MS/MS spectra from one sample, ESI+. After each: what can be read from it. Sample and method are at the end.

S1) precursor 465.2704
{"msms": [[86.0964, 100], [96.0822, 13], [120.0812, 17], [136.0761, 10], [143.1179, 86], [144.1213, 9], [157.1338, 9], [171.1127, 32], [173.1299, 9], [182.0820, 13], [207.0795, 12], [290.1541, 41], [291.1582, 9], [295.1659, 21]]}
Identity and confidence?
C23H37N4O6+; most likely C23H36N4O6 as [M+H]+. No structure assigned. Estimated probability 0.78. It comes off at 3.8 min.
Fragment ions: 86.0964 = C5H12N+ | 120.0812 = C8H10N+ | 136.0761 = C8H10NO+ | 143.1179 = C7H15N2O+ | 157.1338 = C8H17N2O+ | 171.1127 = C8H15N2O2+ | 182.0820 = C9H12NO3+ | 207.0795 = C15H11O+ | 290.1541 = C20H20NO+ (loss of C3H17N3O5) | 295.1659 = C15H23N2O4+ (loss of C8H14N2O2)

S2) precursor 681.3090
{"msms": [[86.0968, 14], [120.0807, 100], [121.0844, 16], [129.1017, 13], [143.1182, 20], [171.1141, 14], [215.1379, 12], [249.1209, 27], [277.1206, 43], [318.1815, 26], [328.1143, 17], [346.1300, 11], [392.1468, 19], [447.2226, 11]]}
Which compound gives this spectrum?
C30H45N6O12+; most likely C30H44N6O12 as [M+H]+. No structure assigned. Estimated probability 0.83. It comes off at 3.8 min.
Fragment ions: 86.0968 = C5H12N+ | 120.0807 = C8H10N+ | 129.1017 = C6H13N2O+ | 143.1182 = C7H15N2O+ | 318.1815 = C17H24N3O3+ | 392.1468 = C18H22N3O7+

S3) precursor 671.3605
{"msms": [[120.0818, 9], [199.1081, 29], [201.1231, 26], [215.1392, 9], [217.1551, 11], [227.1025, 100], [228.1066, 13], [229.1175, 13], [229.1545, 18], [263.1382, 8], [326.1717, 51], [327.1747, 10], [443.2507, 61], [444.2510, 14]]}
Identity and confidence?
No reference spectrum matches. No confident formula. By mass alone: 120.0818 C8H10N+. It comes off at 3.9 min.

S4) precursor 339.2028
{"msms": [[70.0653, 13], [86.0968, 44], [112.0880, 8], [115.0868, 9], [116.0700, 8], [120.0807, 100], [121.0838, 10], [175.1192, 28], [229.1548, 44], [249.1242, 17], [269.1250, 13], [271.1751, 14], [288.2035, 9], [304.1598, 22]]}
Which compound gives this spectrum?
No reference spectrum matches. Candidate ion formulas, none certain: C16H27N4O4+ (90% of fragment height). By mass alone: 120.0807 C8H10N+, 116.0700 C5H10NO2+, 115.0868 C5H11N2O+, 86.0968 C5H12N+, 70.0653 C4H8N+. It comes off at 3.6 min.

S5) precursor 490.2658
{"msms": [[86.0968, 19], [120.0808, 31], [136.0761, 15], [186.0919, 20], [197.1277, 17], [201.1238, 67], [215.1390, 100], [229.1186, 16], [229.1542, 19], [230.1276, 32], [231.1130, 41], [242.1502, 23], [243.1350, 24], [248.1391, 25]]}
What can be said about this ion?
Best ion formula, uncertain: C24H36N5O6+. Estimated probability 0.53. It comes off at 3.7 min.
Fragment ions: 86.0968 = C5H12N+ | 120.0808 = C8H10N+ | 136.0761 = C8H10NO+ | 186.0919 = C12H12NO+ | 197.1277 = C10H17N2O2+ | 201.1238 = C9H17N2O3+ | 215.1390 = C10H19N2O3+ | 229.1186 = C10H17N2O4+ | 229.1542 = C11H21N2O3+ | 230.1276 = C13H16N3O+ | 231.1130 = C13H15N2O2+ | 242.1502 = C11H20N3O3+ | 243.1350 = C11H19N2O4+ | 248.1391 = C13H18N3O2+

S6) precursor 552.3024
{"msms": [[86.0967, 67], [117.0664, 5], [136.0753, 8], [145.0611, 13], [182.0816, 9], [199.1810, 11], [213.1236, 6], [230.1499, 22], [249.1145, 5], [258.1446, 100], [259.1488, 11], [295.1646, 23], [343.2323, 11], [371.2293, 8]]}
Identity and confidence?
C26H42N5O8+; most likely C26H41N5O8 as [M+H]+. No structure assigned. Estimated probability 0.88. It comes off at 3.8 min.
Fragment ions: 86.0967 = C5H12N+ | 117.0664 = C4H9N2O2+ | 136.0753 = C8H10NO+ | 145.0611 = C5H9N2O3+ | 182.0816 = C9H12NO3+ | 199.1810 = C11H23N2O+ | 213.1236 = C10H17N2O3+ | 230.1499 = C10H20N3O3+ | 249.1145 = C15H13N4+ | 258.1446 = C11H20N3O4+ | 295.1646 = C15H23N2O4+ | 343.2323 = C16H31N4O4+ | 371.2293 = C17H31N4O5+ (loss of C9H11NO3)

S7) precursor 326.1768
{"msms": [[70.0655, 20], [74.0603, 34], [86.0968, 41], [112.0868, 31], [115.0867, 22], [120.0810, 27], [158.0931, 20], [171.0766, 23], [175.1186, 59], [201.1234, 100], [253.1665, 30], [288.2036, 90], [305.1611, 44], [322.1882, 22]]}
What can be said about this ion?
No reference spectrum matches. No confident formula. By mass alone: 120.0810 C8H10N+, 115.0867 C5H11N2O+, 86.0968 C5H12N+, 74.0603 C3H8NO+, 70.0655 C4H8N+. It comes off at 3.6 min.

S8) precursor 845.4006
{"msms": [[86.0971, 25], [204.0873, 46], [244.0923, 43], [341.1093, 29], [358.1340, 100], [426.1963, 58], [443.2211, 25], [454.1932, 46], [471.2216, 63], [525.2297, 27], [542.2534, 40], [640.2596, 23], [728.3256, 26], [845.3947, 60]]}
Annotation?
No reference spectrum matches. No confident formula. By mass alone: 86.0971 C5H12N+. It comes off at 3.5 min.

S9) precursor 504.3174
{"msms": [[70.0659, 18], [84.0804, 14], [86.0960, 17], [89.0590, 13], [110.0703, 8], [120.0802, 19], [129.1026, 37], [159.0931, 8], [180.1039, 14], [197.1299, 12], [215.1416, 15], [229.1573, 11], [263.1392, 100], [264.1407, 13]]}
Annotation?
Best ion formula, uncertain: C25H46NO9+. This spectrum alone may not be enough to confirm it. Some main peaks are unassigned, so the spectrum may be mixed. It comes off at 3.7 min.

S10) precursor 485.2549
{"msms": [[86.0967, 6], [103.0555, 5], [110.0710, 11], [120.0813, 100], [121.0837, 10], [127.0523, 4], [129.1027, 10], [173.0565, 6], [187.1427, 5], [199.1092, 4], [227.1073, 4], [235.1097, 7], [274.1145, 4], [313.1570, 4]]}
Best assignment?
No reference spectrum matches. No confident formula. By mass alone: 129.1027 C6H13N2O+, 120.0813 C8H10N+, 86.0967 C5H12N+. It comes off at 3.9 min.

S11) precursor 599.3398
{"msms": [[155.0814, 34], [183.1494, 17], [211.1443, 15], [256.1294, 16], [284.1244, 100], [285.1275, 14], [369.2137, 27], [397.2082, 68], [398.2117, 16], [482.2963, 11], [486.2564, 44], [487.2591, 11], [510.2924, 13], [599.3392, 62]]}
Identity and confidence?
C27H47N6O9+; most likely C27H46N6O9 as [M+H]+. No structure assigned. Estimated probability 0.80. It comes off at 3.5 min.
Fragment ions: 155.0814 = C7H11N2O2+ | 183.1494 = C10H19N2O+ | 211.1443 = C11H19N2O2+ | 256.1294 = C11H18N3O4+ | 284.1244 = C12H18N3O5+ | 397.2082 = C18H29N4O6+ | 482.2963 = C23H40N5O6+ (loss of C4H7NO3) | 486.2564 = C21H36N5O8+ (loss of C6H11NO) | 510.2924 = C24H40N5O7+ (loss of C3H7NO2) | 599.3392 = C27H47N6O9+ precursor

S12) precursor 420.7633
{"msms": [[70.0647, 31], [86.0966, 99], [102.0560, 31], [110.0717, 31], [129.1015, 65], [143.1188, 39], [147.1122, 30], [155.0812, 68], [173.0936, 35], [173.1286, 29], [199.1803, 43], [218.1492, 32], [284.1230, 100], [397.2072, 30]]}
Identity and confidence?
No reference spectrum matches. No confident formula. By mass alone: 147.1122 C6H15N2O2+, 143.1188 C7H15N2O+, 102.0560 C4H8NO2+, 86.0966 C5H12N+, 70.0647 C4H8N+. It comes off at 3.6 min.

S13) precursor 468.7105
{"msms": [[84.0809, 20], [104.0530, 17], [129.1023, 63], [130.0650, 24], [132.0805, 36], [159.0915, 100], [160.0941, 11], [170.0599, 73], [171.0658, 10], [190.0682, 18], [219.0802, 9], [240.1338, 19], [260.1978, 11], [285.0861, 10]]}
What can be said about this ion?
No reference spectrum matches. No confident formula. By mass alone: 159.0915 C10H11N2+, 132.0805 C9H10N+, 130.0650 C9H8N+, 84.0809 C5H10N+. It comes off at 3.7 min.

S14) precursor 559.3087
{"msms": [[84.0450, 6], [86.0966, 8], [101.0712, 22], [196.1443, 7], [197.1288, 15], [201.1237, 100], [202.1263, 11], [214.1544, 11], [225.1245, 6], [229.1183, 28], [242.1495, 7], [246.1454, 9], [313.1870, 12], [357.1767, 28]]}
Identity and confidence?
C24H43N6O9+; most likely C24H42N6O9 as [M+H]+. No structure assigned. Estimated probability 0.74. It comes off at 3.5 min.
Fragment ions: 84.0450 = C4H6NO+ | 86.0966 = C5H12N+ | 101.0712 = C4H9N2O+ | 196.1443 = C10H18N3O+ | 197.1288 = C10H17N2O2+ | 201.1237 = C9H17N2O3+ | 214.1544 = C10H20N3O2+ | 225.1245 = C11H17N2O3+ | 242.1495 = C11H20N3O3+ | 246.1454 = C10H20N3O4+ | 357.1767 = C15H25N4O6+

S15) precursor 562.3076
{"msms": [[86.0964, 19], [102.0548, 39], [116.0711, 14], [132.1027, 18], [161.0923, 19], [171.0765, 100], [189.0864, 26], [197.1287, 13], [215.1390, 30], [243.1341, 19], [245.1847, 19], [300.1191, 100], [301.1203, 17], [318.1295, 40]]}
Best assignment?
C24H44N5O10+; most likely C24H43N5O10 as [M+H]+. No structure assigned. Estimated probability 0.71. It comes off at 3.7 min.
Fragment ions: 86.0964 = C5H12N+ | 102.0548 = C4H8NO2+ | 116.0711 = C5H10NO2+ | 132.1027 = C6H14NO2+ | 161.0923 = C6H13N2O3+ | 171.0765 = C7H11N2O3+ | 189.0864 = C7H13N2O4+ | 197.1287 = C10H17N2O2+ | 215.1390 = C10H19N2O3+ | 243.1341 = C11H19N2O4+ | 300.1191 = C12H18N3O6+ | 318.1295 = C12H20N3O7+

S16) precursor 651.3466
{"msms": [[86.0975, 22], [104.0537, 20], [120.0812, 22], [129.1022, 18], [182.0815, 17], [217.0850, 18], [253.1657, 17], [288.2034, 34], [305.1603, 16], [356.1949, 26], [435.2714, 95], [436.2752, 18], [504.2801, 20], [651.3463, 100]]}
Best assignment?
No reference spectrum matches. No confident formula. By mass alone: 120.0812 C8H10N+, 86.0975 C5H12N+. It comes off at 3.6 min.

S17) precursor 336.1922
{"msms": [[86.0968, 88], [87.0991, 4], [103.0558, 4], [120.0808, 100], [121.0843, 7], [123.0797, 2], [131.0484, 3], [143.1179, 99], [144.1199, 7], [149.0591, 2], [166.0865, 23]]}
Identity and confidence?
Tentatively Gly-Leu-Phe, CC(C)CC(NC(=O)CN)C(=O)NC(Cc1ccccc1)C(=O)O or a related isomer (C17H25N3O4, [M+H]+). Estimated probability 0.52. It comes off at 3.8 min.
Structure candidates for C17H25N3O4 [M+H]+, most likely first: 22% Gly-Ile-Phe, CCC(C)C(NC(=O)CN)C(=O)NC(Cc1ccccc1)C(=O)O | 19% Gly-Leu-Phe, CC(C)CC(NC(=O)CN)C(=O)NC(Cc1ccccc1)C(=O)O | 59% other
Fragment ions: 86.0968 = C5H12N+ | 120.0808 = C8H10N+ | 143.1179 = C7H15N2O+ (loss of C10H11NO3) | 166.0865 = C9H12NO2+ (loss of C8H14N2O2)

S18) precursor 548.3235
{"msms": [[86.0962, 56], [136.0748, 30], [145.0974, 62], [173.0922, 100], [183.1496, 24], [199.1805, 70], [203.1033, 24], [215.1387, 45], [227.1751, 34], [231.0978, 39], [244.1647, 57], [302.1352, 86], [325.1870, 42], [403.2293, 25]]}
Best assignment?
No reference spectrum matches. No confident formula. By mass alone: 86.0962 C5H12N+. It comes off at 3.6 min.

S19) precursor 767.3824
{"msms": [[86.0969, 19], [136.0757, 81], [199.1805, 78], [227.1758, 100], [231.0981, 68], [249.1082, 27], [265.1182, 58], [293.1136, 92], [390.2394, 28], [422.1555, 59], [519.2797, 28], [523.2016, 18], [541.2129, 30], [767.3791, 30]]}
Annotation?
C35H55N6O13+; most likely C35H54N6O13 as [M+H]+. No structure assigned. Estimated probability 0.73. It comes off at 3.4 min.
Structure candidates for C35H54N6O13 [M+H]+, most likely first: 10% CC(C)CC(NC(=O)C(CCC(=O)O)NC(=O)C(Cc1ccc(O)cc1)NC(=O)CCC(N)C(=O)O)C(=O)NC(CC(C)C)C(=O)NC(C(=O)O)C(C)O (in silico) | 7% CCC(C)C(NC(=O)C(N)CC(C)C)C(=O)NC(CCC(=O)O)C(=O)NC(C(=O)NC(Cc1ccc(O)cc1)C(=O)NC(CCC(=O)O)C(=O)O)C(C)O (in silico) | 83% other
Fragment ions: 86.0969 = C5H12N+ | 136.0757 = C8H10NO+ | 199.1805 = C11H23N2O+ | 227.1758 = C12H23N2O2+ | 390.2394 = C21H32N3O4+ | 422.1555 = C19H24N3O8+ | 767.3791 = C35H55N6O13+ precursor

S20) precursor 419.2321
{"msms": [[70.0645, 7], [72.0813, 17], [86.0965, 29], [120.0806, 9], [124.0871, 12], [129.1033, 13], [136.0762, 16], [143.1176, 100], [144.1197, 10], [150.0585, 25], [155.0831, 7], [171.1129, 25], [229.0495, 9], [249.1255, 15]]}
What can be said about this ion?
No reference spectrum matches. No confident formula. By mass alone: 136.0762 C8H10NO+, 129.1033 C6H13N2O+, 120.0806 C8H10N+, 86.0965 C5H12N+, 72.0813 C4H10N+, 70.0645 C4H8N+. It comes off at 3.5 min.

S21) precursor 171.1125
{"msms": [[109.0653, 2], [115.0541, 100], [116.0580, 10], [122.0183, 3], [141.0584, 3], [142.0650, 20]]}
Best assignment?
Best ion formula, uncertain: C8H15N2O2+. Some main peaks are unassigned, so the spectrum may be mixed. It comes off at 3.8 min.

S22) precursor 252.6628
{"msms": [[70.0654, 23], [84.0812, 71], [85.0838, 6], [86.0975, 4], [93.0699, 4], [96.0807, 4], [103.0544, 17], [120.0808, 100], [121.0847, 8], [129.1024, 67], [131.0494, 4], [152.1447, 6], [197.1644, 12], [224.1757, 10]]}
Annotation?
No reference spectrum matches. No confident formula. It comes off at 3.7 min.

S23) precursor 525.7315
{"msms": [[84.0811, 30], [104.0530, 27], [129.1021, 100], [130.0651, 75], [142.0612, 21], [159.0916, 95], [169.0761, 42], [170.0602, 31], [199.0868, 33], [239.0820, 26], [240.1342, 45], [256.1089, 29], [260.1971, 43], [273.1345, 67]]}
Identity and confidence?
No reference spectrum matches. No confident formula. By mass alone: 159.0916 C10H11N2+, 130.0651 C9H8N+, 84.0811 C5H10N+. It comes off at 3.8 min.

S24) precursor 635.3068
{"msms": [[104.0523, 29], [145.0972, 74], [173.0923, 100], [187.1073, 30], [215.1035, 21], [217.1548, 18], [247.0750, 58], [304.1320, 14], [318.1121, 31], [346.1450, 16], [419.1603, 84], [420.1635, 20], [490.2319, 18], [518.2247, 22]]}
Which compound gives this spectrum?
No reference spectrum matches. No confident formula. It comes off at 3.6 min.

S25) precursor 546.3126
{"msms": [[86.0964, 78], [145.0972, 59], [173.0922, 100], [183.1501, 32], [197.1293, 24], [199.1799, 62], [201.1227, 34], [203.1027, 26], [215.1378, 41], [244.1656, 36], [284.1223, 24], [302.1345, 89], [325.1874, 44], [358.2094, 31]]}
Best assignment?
Best ion formula, uncertain: C24H44N5O9+. This spectrum alone may not be enough to confirm it. Estimated probability 0.63. It comes off at 3.6 min.
Fragment ions: 86.0964 = C5H12N+ | 145.0972 = C6H13N2O2+ | 173.0922 = C7H13N2O3+ | 183.1501 = C10H19N2O+ | 197.1293 = C10H17N2O2+ | 199.1799 = C11H23N2O+ | 201.1227 = C9H17N2O3+ | 203.1027 = C8H15N2O4+ | 244.1656 = C11H22N3O3+ | 302.1345 = C12H20N3O6+

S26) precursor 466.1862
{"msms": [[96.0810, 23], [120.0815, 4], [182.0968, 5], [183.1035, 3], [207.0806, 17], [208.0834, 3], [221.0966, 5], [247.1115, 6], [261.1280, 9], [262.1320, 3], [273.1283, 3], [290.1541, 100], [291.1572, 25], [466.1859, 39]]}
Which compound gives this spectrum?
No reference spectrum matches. No confident formula. Neutral losses: C6H8O6 to 290.1541. By mass alone: 96.0810 C6H10N+. It comes off at 3.7 min.

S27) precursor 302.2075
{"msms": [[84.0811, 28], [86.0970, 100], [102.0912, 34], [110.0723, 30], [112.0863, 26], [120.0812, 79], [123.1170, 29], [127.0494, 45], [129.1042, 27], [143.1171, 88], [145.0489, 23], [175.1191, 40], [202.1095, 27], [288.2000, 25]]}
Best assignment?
C14H28N3O4+; most likely C14H27N3O4 as [M+H]+. No structure assigned. This scan alone may not settle the call. Estimated probability 0.92. It comes off at 3.5 min.
Fragment ions: 84.0811 = C5H10N+ | 86.0970 = C5H12N+ | 102.0912 = C5H12NO+ | 112.0863 = C5H10N3+ (loss of C9H18O4) | 120.0812 = C8H10N+ (loss of C6H18N2O4) | 123.1170 = C9H15+ (loss of C5H13N3O4) | 127.0494 = C5H7N2O2+ (loss of C9H21NO2) | 143.1171 = C7H15N2O+ (loss of C7H13NO3) | 145.0489 = C6H9O4+ (loss of C8H19N3) | 202.1095 = C12H14N2O+•

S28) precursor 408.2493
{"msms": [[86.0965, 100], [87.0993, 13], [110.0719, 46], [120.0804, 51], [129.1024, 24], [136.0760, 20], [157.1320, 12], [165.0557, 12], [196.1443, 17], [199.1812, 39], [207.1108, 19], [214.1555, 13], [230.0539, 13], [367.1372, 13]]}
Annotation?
Tentatively Leu-Leu-Tyr, CC(C)CC(N)C(=O)NC(CC(C)C)C(=O)NC(Cc1ccc(O)cc1)C(=O)O or a related isomer (C21H33N3O5, [M+H]+). Estimated probability 0.58. It comes off at 3.6 min.
Structure candidates for C21H33N3O5 [M+H]+, most likely first: 14% Leu-Leu-Tyr, CC(C)CC(N)C(=O)NC(CC(C)C)C(=O)NC(Cc1ccc(O)cc1)C(=O)O | 9% Leu-Ile-Tyr, CCC(C)C(NC(=O)C(N)CC(C)C)C(=O)NC(Cc1ccc(O)cc1)C(=O)O | 7% Ile-Ile-Tyr, CCC(C)C(N)C(=O)NC(C(=O)NC(Cc1ccc(O)cc1)C(=O)O)C(C)CC | 6% Ile-Leu-Tyr, CCC(C)C(N)C(=O)NC(CC(C)C)C(=O)NC(Cc1ccc(O)cc1)C(=O)O | 64% other
Fragment ions: 86.0965 = C5H12N+ | 110.0719 = C5H8N3+ | 120.0804 = C8H10N+ | 129.1024 = C6H13N2O+ | 136.0760 = C8H10NO+ | 165.0557 = C9H9O3+ | 196.1443 = C10H18N3O+ | 199.1812 = C11H23N2O+ | 214.1555 = C10H20N3O2+ (loss of C11H14O3)

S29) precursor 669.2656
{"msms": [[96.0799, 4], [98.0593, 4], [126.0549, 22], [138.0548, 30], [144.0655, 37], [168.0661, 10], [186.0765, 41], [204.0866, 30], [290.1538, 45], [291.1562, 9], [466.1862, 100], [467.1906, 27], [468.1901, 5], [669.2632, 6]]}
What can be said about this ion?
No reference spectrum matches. No confident formula. Neutral losses: C8H13NO5 to 466.1862. By mass alone: 168.0661 C8H10NO3+, 144.0655 C6H10NO3+. It comes off at 3.7 min.

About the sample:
Organism or sample type: Homo sapiens
Mass spectrometer: maXis
Extract: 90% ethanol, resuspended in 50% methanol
Material: feces (swab extract)
Method: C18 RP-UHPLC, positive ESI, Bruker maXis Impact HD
Title: feeding study
Keywords: human, fecal, swab wash test
